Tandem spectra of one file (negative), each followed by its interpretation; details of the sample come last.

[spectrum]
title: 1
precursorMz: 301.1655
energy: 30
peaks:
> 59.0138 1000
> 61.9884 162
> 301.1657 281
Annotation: Composition C15H25O6-; not identified further. A better scan would help confirm this. The spectrum may be mixed. Retention 0.7 min.
Annotated peaks: 301.1657: C15H25O6- (precursor) | 59.0138: C2H3O2-

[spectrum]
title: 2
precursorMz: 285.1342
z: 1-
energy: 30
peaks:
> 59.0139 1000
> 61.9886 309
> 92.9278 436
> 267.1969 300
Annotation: Best ion formula, uncertain: C14H21O6-. A better scan would help confirm this. The spectrum may be mixed. Retention 0.7 min.

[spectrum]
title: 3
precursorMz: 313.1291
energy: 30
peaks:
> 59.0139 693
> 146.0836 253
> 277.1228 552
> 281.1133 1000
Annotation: Best ion formula, uncertain: C15H21O7-. A better scan would help confirm this. Some main peaks are unassigned, so the spectrum may be mixed. The spectrum may be mixed. Retention 0.7 min.

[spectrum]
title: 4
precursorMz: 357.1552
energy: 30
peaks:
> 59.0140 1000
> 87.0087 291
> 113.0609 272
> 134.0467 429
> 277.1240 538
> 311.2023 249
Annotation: Composition C17H25O8-; not identified further. A better scan would help confirm this. The spectrum may be mixed. Retention 0.7 min.
Annotated peaks: 113.0609: C6H9O2- | 87.0087: C3H3O3- | 59.0140: C2H3O2-

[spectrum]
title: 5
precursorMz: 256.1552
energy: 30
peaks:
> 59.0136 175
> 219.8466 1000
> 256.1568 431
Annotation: Best ion formula, uncertain: C13H22NO4-. A better scan would help confirm this. The spectrum may be mixed. Retention 0.7 min.

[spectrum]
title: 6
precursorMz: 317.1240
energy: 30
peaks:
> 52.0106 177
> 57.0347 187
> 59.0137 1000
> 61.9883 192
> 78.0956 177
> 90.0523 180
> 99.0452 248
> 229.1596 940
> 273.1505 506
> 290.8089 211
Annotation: Composition C14H21O8-; not identified further. A better scan would help confirm this. Some main peaks are unassigned, so the spectrum may be mixed. The spectrum may be mixed. Retention 0.7 min.

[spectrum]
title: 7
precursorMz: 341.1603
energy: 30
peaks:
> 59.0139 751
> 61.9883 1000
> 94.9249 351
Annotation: Best ion formula, uncertain: C17H25O7-. A better scan would help confirm this. The spectrum may be mixed. Retention 0.7 min.

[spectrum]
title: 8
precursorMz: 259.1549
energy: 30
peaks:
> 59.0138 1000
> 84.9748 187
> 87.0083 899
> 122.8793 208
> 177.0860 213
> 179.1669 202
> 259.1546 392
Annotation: Best ion formula, uncertain: C13H23O5-. The spectrum may be mixed. Retention 0.7 min.
Annotated peaks: 259.1546: C13H23O5- (precursor) | 87.0083: C3H3O3- | 59.0138: C2H3O2-

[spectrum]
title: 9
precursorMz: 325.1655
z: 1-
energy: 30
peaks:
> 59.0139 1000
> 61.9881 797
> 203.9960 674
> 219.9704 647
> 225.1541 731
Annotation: Best ion formula, uncertain: C17H25O6-. A better scan would help confirm this. The spectrum may be mixed. Retention 0.7 min.

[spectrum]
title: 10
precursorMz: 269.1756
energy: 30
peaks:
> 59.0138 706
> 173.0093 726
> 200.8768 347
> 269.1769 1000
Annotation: Best ion formula, uncertain: C15H25O4-. The spectrum may be mixed. Retention 0.7 min.

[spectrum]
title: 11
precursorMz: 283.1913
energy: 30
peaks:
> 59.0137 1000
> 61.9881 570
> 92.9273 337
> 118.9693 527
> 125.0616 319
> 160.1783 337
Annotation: Best ion formula, uncertain: C16H27O4-. The spectrum may be mixed. Retention 0.7 min.

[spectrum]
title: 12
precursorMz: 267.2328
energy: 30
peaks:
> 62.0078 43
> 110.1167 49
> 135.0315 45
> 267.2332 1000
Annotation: Best ion formula, uncertain: C17H31O2-. A better scan would help confirm this. Retention 0.7 min.

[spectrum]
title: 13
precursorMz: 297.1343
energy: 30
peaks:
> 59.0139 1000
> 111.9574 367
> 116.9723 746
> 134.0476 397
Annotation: Best ion formula, uncertain: C15H21O6-. A better scan would help confirm this. The spectrum may be mixed. Retention 0.7 min.

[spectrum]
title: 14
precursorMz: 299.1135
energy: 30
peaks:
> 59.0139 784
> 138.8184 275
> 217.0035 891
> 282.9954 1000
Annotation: Composition C14H19O7-; not identified further. This ion alone may not settle the call. The spectrum may be mixed. Retention 0.7 min.

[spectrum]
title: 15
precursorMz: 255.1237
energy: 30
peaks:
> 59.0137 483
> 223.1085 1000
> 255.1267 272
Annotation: Best ion formula, uncertain: C13H19O5-. A better scan would help confirm this. The spectrum may be mixed. Retention 0.7 min.

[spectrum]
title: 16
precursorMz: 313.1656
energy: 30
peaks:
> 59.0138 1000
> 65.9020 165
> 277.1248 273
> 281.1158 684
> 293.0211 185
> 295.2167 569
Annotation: Best ion formula, uncertain: C16H25O6-. A better scan would help confirm this. Some main peaks are unassigned, so the spectrum may be mixed. The spectrum may be mixed. Retention 0.7 min.

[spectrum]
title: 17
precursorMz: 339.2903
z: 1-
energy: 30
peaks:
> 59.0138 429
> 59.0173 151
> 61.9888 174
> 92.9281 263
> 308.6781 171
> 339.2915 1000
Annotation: Best ion formula, uncertain: C21H39O3-. A better scan would help confirm this. The spectrum may be mixed. Retention 0.7 min.

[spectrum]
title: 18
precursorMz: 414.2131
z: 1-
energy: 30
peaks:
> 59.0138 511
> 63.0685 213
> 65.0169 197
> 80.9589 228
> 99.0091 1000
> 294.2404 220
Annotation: Ranked ion formulas (unconfirmed): C20H32NO8- (score 0.65, explains 48%). If C20H32NO8-: fragments: 99.0091 C4H3O3-, 59.0138 C2H3O2-. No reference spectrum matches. Retention 0.7 min.

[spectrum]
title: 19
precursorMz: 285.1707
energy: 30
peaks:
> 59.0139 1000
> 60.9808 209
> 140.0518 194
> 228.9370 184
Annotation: Best ion formula, uncertain: C15H25O5-. A better scan would help confirm this. The spectrum may be mixed. Retention 0.7 min.
Annotated peaks: 59.0139: C2H3O2-

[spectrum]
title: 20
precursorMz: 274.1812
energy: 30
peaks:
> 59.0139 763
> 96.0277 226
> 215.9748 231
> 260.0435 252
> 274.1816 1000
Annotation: Best ion formula, uncertain: C17H24NO2-. A better scan would help confirm this. The spectrum may be mixed. Retention 0.7 min.
Annotated peaks: 274.1816: C17H24NO2- (precursor) | 59.0139: C2H3O2-

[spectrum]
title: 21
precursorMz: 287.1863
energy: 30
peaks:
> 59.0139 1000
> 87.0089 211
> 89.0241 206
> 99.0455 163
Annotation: Best ion formula, uncertain: C15H27O5-. The spectrum may be mixed. Retention 0.7 min.
Annotated peaks: 99.0455: C5H7O2- | 89.0241: C3H5O3- | 87.0089: C3H3O3- | 59.0139: C2H3O2-

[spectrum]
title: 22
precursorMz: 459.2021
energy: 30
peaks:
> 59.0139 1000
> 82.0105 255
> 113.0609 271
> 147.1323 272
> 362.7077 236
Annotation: Best ion formula, uncertain: C25H31O8-. The spectrum may be mixed. Retention 0.7 min.
Annotated peaks: 113.0609: C6H9O2- | 59.0139: C2H3O2-

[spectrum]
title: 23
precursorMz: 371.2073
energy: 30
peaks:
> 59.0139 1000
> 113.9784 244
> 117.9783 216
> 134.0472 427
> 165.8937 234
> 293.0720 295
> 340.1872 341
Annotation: Formula: undetermined. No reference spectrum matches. The spectrum may be mixed. Retention 0.7 min.

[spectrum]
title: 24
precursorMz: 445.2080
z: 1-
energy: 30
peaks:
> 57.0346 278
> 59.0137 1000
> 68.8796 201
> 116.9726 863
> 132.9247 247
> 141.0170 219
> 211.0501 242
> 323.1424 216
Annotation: Best ion formula, uncertain: C21H33O10-. A better scan would help confirm this. Some main peaks are unassigned, so the spectrum may be mixed. The spectrum may be mixed. Retention 0.7 min.

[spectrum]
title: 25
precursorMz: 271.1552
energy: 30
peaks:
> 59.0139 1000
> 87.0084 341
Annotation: Best ion formula, uncertain: C14H23O5-. The spectrum may be mixed. Retention 0.7 min.
Annotated peaks: 87.0084: C3H3O3- | 59.0139: C2H3O2-

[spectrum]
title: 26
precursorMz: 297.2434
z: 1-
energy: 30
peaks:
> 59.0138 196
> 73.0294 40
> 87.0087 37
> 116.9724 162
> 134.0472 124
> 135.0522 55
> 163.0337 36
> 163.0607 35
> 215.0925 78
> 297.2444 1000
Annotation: Best ion formula, uncertain: C18H33O3-. The spectrum may be mixed. Retention 0.7 min.

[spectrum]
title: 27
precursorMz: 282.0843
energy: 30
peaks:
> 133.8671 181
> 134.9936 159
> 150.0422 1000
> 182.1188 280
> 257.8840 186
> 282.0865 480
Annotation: Likely formula C10H13N5O5 ([M-H]-, ion C10H12N5O5-). A better scan would help confirm this. The spectrum may be mixed. Retention 0.7 min.
Annotated peaks: 282.0865: C10H12N5O5- (precursor) | 150.0422: C5H4N5O-
Possible structures for C10H13N5O5 [M-H]- (probability): Guanosine, Nc1nc2c(ncn2C2OC(CO)C(O)C2O)c(=O)[nH]1, p=11% | Crotonoside, Nc1nc(O)nc2c1ncn2C1OC(CO)C(O)C1O, p=6% | 9-pentofuranosyl-9H-purin-6-amine 1-oxide, N=c1c2ncn(C3OC(CO)C(O)C3O)c2ncn1O, p=4% | other, p=79%

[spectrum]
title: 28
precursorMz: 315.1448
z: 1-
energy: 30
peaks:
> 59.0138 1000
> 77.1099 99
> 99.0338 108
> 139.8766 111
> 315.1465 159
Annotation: Composition C15H23O7-; not identified further. A better scan would help confirm this. Retention 0.7 min.
Annotated peaks: 315.1465: C15H23O7- (precursor) | 59.0138: C2H3O2-

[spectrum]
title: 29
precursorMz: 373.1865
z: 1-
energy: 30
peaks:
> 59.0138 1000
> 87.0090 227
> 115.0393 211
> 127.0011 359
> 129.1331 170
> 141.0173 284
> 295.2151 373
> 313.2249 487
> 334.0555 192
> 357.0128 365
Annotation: Best ion formula, uncertain: C18H29O8-. A better scan would help confirm this. Some main peaks are unassigned, so the spectrum may be mixed. The spectrum may be mixed. Retention 0.7 min.

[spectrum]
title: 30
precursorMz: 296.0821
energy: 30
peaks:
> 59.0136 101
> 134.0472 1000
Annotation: Likely formula C11H15N5O3S ([M-H]-, ion C11H14N5O3S-). A better scan would help confirm this. Retention 0.7 min.
Annotated peaks: 134.0472: C5H4N5- | 59.0136: C2H3O2-
Possible structures for C11H15N5O3S [M-H]- (probability): 5'-methylthioadenosine, CSCC1OC(n2cnc3c(N)ncnc32)C(O)C1O, p=23% | other, p=77%

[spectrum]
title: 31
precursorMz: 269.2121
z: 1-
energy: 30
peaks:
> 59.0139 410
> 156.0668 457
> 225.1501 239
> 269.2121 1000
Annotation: Best ion formula, uncertain: C16H29O3-. A better scan would help confirm this. The spectrum may be mixed. Retention 0.7 min.
Annotated peaks: 269.2121: C16H29O3- (precursor) | 225.1501: C13H21O3- loss of C3H8 | 59.0139: C2H3O2-

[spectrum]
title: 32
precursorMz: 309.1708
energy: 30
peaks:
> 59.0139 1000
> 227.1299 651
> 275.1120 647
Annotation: Best ion formula, uncertain: C17H25O5-. A better scan would help confirm this. The spectrum may be mixed. Retention 0.8 min.

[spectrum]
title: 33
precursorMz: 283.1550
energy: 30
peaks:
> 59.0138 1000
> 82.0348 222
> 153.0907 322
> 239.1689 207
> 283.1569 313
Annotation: Best ion formula, uncertain: C15H23O5-. The spectrum may be mixed. Retention 0.8 min.
Annotated peaks: 283.1569: C15H23O5- (precursor) | 59.0138: C2H3O2-

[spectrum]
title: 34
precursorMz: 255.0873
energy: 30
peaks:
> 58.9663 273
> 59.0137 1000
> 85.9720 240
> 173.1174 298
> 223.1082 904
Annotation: Composition C12H15O6-; not identified further. A better scan would help confirm this. The spectrum may be mixed. Retention 0.8 min.

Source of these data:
Organism: Caenorhabditis elegans
Instrument: Thermo Orbitrap ID-X Tribrid
Preparation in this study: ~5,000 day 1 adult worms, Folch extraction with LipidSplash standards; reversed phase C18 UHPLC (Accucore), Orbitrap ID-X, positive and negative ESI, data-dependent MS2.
Sample: material: whole worms (day 1 adults); genotype: wild type; medium: NGM plates with OP50, 51 mM NaCl; method: negative mode lipidomics, C18; time: day 1 adult
Data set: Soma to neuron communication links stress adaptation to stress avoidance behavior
